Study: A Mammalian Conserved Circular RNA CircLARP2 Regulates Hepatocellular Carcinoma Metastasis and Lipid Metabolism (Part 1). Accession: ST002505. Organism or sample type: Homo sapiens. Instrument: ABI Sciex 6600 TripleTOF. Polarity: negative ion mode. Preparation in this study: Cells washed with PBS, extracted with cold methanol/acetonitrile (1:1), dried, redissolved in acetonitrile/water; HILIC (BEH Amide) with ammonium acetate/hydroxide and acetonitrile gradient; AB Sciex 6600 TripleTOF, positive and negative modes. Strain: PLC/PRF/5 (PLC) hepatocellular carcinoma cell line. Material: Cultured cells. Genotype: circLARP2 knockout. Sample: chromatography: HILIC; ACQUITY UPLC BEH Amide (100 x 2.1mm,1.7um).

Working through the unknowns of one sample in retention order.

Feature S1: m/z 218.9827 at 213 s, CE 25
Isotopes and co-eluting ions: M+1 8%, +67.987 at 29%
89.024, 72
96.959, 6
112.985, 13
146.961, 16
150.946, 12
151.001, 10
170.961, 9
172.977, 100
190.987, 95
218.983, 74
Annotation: Reads as inorganic or metal-containing ion. (p = 0.80)

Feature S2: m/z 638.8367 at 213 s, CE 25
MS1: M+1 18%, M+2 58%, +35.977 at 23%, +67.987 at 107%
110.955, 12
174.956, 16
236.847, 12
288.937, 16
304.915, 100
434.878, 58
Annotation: Reads as inorganic or metal-containing ion. (p = 0.80)

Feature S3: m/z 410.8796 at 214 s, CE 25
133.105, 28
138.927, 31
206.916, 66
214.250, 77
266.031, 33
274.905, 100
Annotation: Reads as inorganic or metal-containing ion. A better scan would help confirm this. (p = 0.78) The spectrum may be mixed.

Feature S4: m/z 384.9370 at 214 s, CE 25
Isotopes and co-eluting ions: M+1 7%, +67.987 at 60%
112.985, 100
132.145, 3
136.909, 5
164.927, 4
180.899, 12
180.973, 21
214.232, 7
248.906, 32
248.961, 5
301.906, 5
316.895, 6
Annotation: Reads as inorganic or metal-containing ion. (p = 0.80)

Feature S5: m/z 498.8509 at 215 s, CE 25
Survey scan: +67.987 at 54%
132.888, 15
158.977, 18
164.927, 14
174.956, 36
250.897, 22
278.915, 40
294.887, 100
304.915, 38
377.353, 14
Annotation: Reads as inorganic or metal-containing ion. (p = 0.80)

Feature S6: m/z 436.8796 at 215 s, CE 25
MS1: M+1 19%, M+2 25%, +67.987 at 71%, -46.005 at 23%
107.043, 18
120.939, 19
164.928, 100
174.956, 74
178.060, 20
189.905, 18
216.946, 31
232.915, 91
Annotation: Reads as inorganic or metal-containing ion. (p = 0.80)

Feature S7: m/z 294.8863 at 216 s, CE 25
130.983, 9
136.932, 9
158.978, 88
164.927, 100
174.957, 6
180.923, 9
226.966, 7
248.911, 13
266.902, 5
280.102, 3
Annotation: Reads as inorganic or metal-containing ion. (p = 0.80) The spectrum may be mixed.

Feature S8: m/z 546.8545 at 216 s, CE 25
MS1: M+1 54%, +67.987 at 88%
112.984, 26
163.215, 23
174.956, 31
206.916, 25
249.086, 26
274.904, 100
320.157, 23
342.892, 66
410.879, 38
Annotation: Reads as inorganic or metal-containing ion. (p = 0.80)

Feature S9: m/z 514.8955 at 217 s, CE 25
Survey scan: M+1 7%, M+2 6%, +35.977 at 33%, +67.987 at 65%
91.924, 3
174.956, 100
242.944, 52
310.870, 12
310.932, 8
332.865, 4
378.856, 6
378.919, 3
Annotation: Reads as inorganic or metal-containing ion. (p = 0.80)

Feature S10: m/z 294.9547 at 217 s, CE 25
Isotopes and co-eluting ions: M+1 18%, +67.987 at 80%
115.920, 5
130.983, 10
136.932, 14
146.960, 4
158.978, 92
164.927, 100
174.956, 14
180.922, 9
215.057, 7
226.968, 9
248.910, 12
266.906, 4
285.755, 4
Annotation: Reads as inorganic or metal-containing ion. (p = 0.80)

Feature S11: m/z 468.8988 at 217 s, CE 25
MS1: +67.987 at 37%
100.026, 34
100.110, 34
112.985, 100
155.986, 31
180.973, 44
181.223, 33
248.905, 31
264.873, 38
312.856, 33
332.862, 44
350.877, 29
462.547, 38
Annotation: Reads as inorganic or metal-containing ion. (p = 0.65)

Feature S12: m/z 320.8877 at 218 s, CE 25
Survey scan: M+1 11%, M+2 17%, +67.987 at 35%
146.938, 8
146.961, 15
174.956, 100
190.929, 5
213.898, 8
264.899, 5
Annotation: Reads as inorganic or metal-containing ion. (p = 0.80)

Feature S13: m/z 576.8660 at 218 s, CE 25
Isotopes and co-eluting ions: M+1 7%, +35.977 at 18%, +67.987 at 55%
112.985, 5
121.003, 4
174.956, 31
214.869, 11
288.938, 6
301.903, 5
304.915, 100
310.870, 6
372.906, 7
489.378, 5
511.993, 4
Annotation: Reads as inorganic or metal-containing ion. (p = 0.80)

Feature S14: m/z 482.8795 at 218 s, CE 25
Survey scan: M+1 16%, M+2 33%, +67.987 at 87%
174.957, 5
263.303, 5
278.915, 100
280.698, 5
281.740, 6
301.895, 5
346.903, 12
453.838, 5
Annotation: Reads as inorganic or metal-containing ion. (p = 0.80)

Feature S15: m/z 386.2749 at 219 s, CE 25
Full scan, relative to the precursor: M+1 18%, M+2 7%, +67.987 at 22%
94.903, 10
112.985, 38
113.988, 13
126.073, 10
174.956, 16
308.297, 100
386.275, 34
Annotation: Ion C21H40NO3S-, likely [M-H]- of C21H41NO3S; structure open. Likely class: Carboxylic acids and derivatives. (p = 0.83).
Fragment ions: m/z 386.275 C21H40NO3S- (precursor); m/z 308.297 C20H38NO- loss of CH2O2S
Ranked candidates for C21H41NO3S [M-H]-: 2-(octadecanoylamino)-3-sulfanylpropanoic acid, CCCCCCCCCCCCCCCCCC(=O)NC(CS)C(=O)O, p=41%; 2-(3-sulfanylpropylcarbamoyl)heptadecanoic acid, CCCCCCCCCCCCCCCC(C(=O)O)C(=O)NCCCS, p=3%; other, p=56%
